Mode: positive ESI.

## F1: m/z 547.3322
87.0435:11[C4H7O2+] 89.0604:78[C4H9O2+] 90.0621:5 107.0700:4[C4H11O3+] 115.9606:3 131.0698:5[C6H11O3+] 133.0852:100[C6H13O3+] 133.9666:2 134.0901:8 175.0977:7 177.1120:53[C8H17O4+] 178.1193:3 179.1225:2 221.1371:5[C10H21O5+] 222.1411:3 265.1595:5 353.2162:3 371.2346:3 415.2626:3 547.3369:17[C24H51O13+ precursor]
Interpretation: Tentatively dodecaethylene glycol, OCCOCCOCCOCCOCCOCCOCCOCCOCCOCCOCCOCCO (C24H50O13, [M+H]+). Class: Organooxygen compounds. Retention time: 2.2 min.
Possible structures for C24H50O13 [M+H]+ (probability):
- dodecaethylene glycol, OCCOCCOCCOCCOCCOCCOCCOCCOCCOCCOCCOCCO, p=0.70
- something else, p=0.30

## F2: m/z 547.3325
87.0451:12 89.0600:98[C4H9O2+ (*CCOCCO)] 90.0619:2 107.0703:5[C4H11O3+ (*OCCOCCO)] 131.0708:7[C6H11O3+] 133.0859:100[C6H13O3+ (*CCOCCOCCO)] 134.0887:6 175.0954:6[C8H15O4+] 177.1113:46[C8H17O4+ (*CCOCCOCCOCCO)] 178.1118:3 221.1384:13[C10H21O5+ (*CCOCCOCCOCCOCCO)] 265.1701:2 283.1740:3 327.2029:3 371.2324:3 503.3071:3 547.3302:13[C24H51O13+ precursor]
Interpretation: Likely dodecaethylene glycol, OCCOCCOCCOCCOCCOCCOCCOCCOCCOCCOCCOCCO (C24H50O13, [M+H]+). Class: Organooxygen compounds. Retention time: 2.2 min.
Possible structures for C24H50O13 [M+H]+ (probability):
- dodecaethylene glycol, OCCOCCOCCOCCOCCOCCOCCOCCOCCOCCOCCOCCO, p=0.70
- something else, p=0.30

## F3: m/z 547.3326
87.0444:8[C4H7O2+] 89.0598:100[C4H9O2+ (*CCOCCO)] 90.0639:6 107.0702:3 131.0706:7[C6H11O3+] 133.0859:97[C6H13O3+ (*CCOCCOCCO)] 134.0894:6 175.0961:5[C8H15O4+] 177.1118:40[C8H17O4+ (*CCOCCOCCOCCO)] 178.1134:3 221.1379:7[C10H21O5+ (*CCOCCOCCOCCOCCO)] 239.1468:3 309.1894:3 327.2017:2 371.2321:3 547.3325:13[C24H51O13+ precursor]
Interpretation: Likely dodecaethylene glycol, OCCOCCOCCOCCOCCOCCOCCOCCOCCOCCOCCOCCO (C24H50O13, [M+H]+). Class: Organooxygen compounds. Retention time: 2.2 min.
Possible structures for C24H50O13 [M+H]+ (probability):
- dodecaethylene glycol, OCCOCCOCCOCCOCCOCCOCCOCCOCCOCCOCCOCCO, p=0.71
- something else, p=0.29

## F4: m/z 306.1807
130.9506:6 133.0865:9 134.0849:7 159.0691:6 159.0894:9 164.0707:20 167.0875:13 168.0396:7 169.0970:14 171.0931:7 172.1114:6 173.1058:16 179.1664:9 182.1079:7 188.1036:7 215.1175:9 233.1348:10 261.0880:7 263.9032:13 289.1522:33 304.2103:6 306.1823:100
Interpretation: Precursor loses C3H9NO2 to 215.1175. By mass alone: 172.1114 C12H14N+, 169.0970 C8H13N2O2+, 168.0396 C6H6N3O3+. Retention time: 2.2 min.

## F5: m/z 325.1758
81.0696:6[C6H9+] 117.0932:5 126.0885:7 136.0759:79[C8H10NO+] 164.0704:100[C9H10NO2+] 165.0754:10 177.1117:6[C8H17O4+] 181.0925:5 182.0808:52[C9H12NO3+] 183.0831:5 193.0447:5 200.0082:5 203.1297:6 227.0843:5 235.0799:8 247.2334:5 249.0456:6 249.1052:5 264.0555:5 283.2711:6 305.1428:9 307.1421:10[C16H21NO5+•]
Interpretation: Best ion formula, uncertain: C16H25N2O5+. Retention time: 2.3 min.

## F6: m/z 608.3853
89.0605:75[C4H9O2+] 126.1010:4 133.0857:78[C6H13O3+] 147.0639:5 175.1013:4 177.1115:51[C8H17O4+] 178.1131:6 181.1290:4 187.1034:4 221.1374:18[C10H21O5+] 225.8872:4 234.0507:4 265.1648:11[C12H25O6+] 283.1817:4 383.1551:4 383.2249:4 426.2204:4 547.3300:6[C24H51O13+] 591.3569:100[C26H55O14+] 592.3564:15 605.2725:11 608.3859:59[C26H58NO14+ precursor]
Interpretation: Likely HO-PEG13-OH, OCCOCCOCCOCCOCCOCCOCCOCCOCCOCCOCCOCCOCCO or a close isomer (C26H54O14, [M+NH4]+). A better scan would help confirm this. Retention time: 2.3 min.
Possible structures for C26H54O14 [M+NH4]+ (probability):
- HO-PEG13-OH, OCCOCCOCCOCCOCCOCCOCCOCCOCCOCCOCCOCCOCCO, p=0.45
- something else, p=0.55

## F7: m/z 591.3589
89.0602:82[C4H9O2+ (*CCOCCO)] 91.0671:4 103.0384:11[C4H7O3+] 107.0698:7[C4H11O3+ (*OCCOCCO)] 131.0707:11[C6H11O3+] 133.0858:100[C6H13O3+ (*CCOCCOCCO)] 134.0876:8 135.0925:4 147.0674:4 175.0975:8 177.1113:31[C8H17O4+ (*CCOCCOCCOCCO)] 178.1162:7 219.1289:5 221.1366:15 279.1518:4 298.0475:4 329.1309:4 359.2509:5 371.2315:7 397.2385:5 547.3394:5 591.3568:10[C26H55O14+ precursor]
Interpretation: Likely HO-PEG13-OH, OCCOCCOCCOCCOCCOCCOCCOCCOCCOCCOCCOCCOCCO (C26H54O14, [M+H]+). Class: Organooxygen compounds. Retention time: 2.3 min.
Possible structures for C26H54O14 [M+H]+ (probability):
- HO-PEG13-OH, OCCOCCOCCOCCOCCOCCOCCOCCOCCOCCOCCOCCOCCO, p=0.89
- something else, p=0.11

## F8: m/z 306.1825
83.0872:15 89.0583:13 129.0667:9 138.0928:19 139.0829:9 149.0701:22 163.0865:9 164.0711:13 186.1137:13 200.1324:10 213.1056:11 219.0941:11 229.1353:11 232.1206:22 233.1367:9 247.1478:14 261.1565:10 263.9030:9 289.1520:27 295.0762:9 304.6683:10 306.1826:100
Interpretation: No confident match or formula. Retention time: 2.3 min.

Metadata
Organism or sample type: Homo sapiens
Mass spectrometer: maXis
Preparation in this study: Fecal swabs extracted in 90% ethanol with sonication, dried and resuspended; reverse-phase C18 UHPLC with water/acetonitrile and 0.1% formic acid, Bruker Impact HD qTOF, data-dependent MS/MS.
Material: feces (swab extract)
Extract: 90% ethanol
Study: AMG 500 09202016
Tags: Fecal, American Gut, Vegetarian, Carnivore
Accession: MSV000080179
